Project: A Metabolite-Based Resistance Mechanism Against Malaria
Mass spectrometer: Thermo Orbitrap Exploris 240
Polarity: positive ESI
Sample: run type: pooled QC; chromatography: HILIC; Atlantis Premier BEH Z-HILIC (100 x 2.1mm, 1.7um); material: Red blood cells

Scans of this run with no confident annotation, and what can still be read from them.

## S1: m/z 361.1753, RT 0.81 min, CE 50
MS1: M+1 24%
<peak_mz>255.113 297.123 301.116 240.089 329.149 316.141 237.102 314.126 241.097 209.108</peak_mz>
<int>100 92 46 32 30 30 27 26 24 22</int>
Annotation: Likely formula C19H24N2O5 ([M+H]+, ion C19H25N2O5+).
Fragment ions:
329.149 C18H21N2O4+ (loss of CH4O)
316.141 C17H20N2O4+•
314.126 C17H18N2O4+•
297.123 C17H17N2O3+ (loss of C2H8O2)
255.113 C15H15N2O2+ (loss of C4H10O3)
241.097 C14H13N2O2+ (loss of C5H12O3)
240.089 C14H12N2O2+•
209.108 C14H13N2+ (loss of C5H12O5)

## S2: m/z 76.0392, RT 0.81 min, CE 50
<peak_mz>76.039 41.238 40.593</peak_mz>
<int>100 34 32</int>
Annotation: Ion formula probably C2H6NO2+. This scan alone may not settle the call.

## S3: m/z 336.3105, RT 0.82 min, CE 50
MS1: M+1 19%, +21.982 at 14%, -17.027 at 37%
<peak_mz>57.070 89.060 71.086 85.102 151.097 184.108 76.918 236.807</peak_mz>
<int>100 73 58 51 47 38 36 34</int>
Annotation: [M+NH4]+ of C18H38O4; probably Triethylene Glycol Monododecyl Ether, CCCCCCCCCCCCOCCOCCOCCO or a near isomer. Class: Organooxygen compounds.
Fragment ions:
151.097 C6H15O4+ (loss of C12H27N)
85.102 C6H13+
71.086 C5H11+
57.070 C4H9+
Chance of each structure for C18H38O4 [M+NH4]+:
Triethylene Glycol Monododecyl Ether, CCCCCCCCCCCCOCCOCCOCCO (0.75)
2-[2-[2-(10-methylundecoxy)ethoxy]ethoxy]ethanol, CC(C)CCCCCCCCCOCCOCCOCCO (0.03)
something else (0.22)

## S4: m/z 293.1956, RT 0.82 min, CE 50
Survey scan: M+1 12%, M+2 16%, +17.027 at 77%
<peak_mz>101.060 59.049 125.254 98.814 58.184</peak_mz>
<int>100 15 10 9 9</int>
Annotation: The ion is C14H29O6+.
Fragment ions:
101.060 C5H9O2+ (loss of C9H20O4)
59.049 C3H7O+

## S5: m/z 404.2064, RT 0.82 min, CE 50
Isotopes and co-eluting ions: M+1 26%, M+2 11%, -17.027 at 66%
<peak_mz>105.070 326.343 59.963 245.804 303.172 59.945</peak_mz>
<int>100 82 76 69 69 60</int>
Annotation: Ion formula probably C22H30NO6+. This scan alone may not settle the call. Some main peaks are unassigned, so the spectrum may be mixed.

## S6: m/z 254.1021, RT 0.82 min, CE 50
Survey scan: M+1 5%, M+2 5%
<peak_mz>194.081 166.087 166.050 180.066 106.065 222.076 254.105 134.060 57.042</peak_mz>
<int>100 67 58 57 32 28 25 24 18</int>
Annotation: Likely formula C12H15NO5 ([M+H]+, ion C12H16NO5+).
Fragment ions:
254.105 C12H16NO5+ precursor
222.076 C11H12NO4+ (loss of CH4O)
194.081 C10H12NO3+ (loss of C2H4O2)
180.066 C9H10NO3+ (loss of C3H6O2)
166.087 C9H12NO2+ (loss of C3H4O3)
166.050 C8H8NO3+ (loss of C4H8O2)
134.060 C8H8NO+ (loss of C4H8O4)
106.065 C7H8N+ (loss of C5H8O5)

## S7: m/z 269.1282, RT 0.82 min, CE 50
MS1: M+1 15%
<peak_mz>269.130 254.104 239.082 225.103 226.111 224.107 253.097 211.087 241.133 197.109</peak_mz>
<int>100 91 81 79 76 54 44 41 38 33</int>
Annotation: Precursor loses CO to 241.133, CH3NO to 224.107. No formula scored well. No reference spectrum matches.

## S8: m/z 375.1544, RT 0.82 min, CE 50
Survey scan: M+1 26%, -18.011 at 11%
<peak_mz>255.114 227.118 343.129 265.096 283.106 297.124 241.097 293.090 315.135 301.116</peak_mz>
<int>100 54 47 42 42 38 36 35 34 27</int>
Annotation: The ion is C19H23N2O6+. This scan alone may not settle the call.
Fragment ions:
343.129 C18H19N2O5+ (loss of CH4O)
293.090 C14H15NO6+•
283.106 C13H17NO6+•
255.114 C15H15N2O2+ (loss of C4H8O4)
241.097 C14H13N2O2+ (loss of C5H10O4)
227.118 C14H15N2O+ (loss of C5H8O5)
Chance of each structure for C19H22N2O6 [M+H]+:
Cc1cc2cc3c(=O)[nH]c(=O)cc-3n(CC(O)C(O)C(O)CO)c2cc1C (0.22)
something else (0.78)
